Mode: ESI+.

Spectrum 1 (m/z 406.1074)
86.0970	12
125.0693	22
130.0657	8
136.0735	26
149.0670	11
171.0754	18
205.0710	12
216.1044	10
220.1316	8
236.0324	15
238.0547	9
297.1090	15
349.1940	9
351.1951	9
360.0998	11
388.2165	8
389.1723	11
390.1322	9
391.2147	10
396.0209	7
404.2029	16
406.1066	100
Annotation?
Low-mass fragments fit 130.0657 C9H8N+, 86.0970 C5H12N+. Commonly read as 130.0657 (indole methylene), 86.0970 (leucine or isoleucine immonium), though other structures fit. No formula scored well. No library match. Elutes at 2.4 min.

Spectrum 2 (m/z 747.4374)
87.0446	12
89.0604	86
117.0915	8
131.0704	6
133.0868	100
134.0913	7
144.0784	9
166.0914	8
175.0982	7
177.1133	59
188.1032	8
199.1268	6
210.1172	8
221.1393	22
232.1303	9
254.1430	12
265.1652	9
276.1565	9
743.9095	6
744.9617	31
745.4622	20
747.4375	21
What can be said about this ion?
Low-mass fragments fit 89.0604 C4H9O2+, 87.0446 C4H7O2+. Commonly read as 89.0604 (polyethylene glycol unit), though other structures fit. No formula scored well. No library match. Elutes at 3.8 min.

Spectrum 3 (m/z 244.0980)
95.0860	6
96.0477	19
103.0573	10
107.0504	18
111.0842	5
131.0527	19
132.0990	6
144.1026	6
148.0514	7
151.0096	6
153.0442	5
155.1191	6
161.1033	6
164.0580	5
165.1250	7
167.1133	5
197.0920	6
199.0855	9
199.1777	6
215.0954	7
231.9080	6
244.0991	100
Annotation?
Tentative composition C14H14NO3+. This scan alone may not settle the call. Elutes at 2.3 min.

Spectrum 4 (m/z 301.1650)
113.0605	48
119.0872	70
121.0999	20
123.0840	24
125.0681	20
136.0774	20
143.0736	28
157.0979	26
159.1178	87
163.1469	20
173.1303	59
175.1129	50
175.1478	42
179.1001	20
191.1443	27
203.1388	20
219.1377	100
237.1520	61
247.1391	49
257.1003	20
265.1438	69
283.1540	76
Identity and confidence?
Composition C15H25O6+; not identified further. Elutes at 2.4 min.

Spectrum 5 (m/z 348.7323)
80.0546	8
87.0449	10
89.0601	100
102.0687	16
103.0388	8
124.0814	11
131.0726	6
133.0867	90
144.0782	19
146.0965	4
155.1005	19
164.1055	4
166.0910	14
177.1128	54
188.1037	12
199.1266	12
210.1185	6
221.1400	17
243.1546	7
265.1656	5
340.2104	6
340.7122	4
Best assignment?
Low-mass fragments fit 103.0388 C4H7O3+, 89.0601 C4H9O2+, 87.0449 C4H7O2+. Commonly read as 89.0601 (polyethylene glycol unit), though other structures fit. No formula scored well. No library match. Elutes at 3.1 min.

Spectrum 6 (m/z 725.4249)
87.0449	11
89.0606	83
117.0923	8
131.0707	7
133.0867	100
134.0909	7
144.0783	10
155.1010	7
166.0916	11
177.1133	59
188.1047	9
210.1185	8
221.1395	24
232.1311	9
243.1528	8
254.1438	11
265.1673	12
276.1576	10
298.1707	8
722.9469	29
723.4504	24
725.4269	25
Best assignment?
Low-mass fragments fit 117.0923 C6H13O2+, 89.0606 C4H9O2+, 87.0449 C4H7O2+. Commonly read as 89.0606 (polyethylene glycol unit), though other structures fit. No formula scored well. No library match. Elutes at 3.7 min.

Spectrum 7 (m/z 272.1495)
83.0864	53	C6H11+
89.0610	10	C4H9O2+
102.0700	7
126.0910	92	C7H12NO+
127.0938	9
129.1043	6
133.0672	7
133.0861	13
143.0828	8
146.0966	13	C10H12N+
155.0977	7
159.0938	6
191.0581	7
194.1173	9	C11H16NO2+ (C2H6O3 lost)
207.0493	6
226.0370	7
230.0763	6
236.1325	11
244.0102	8
254.1399	19	C13H20NO4+ (H2O lost)
268.0400	7
272.1500	100	C13H22NO5+ (precursor)
Identity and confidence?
C13H22NO5+; most likely C13H21NO5 as [M+H]+. No structure assigned. This scan alone may not settle the call. Elutes at 2.9 min.
Ranked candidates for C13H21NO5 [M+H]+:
O=C(O)CCC(=O)NCC1(CC(=O)O)CCCCC1 (in silico): 0.16
other: 0.84

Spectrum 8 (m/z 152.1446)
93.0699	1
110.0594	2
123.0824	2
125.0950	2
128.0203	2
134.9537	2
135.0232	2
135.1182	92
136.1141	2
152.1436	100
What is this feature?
Neutral losses: NH3 to 135.1182. Low-mass fragments fit 135.1182 C10H15+. No formula scored well. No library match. Elutes at 2.4 min.

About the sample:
Species: Homo sapiens
Instrument: maXis
Study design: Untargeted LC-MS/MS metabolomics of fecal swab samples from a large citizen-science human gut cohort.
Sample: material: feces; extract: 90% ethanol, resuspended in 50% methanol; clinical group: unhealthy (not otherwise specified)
Study: AmericanGut3K dataset
Repository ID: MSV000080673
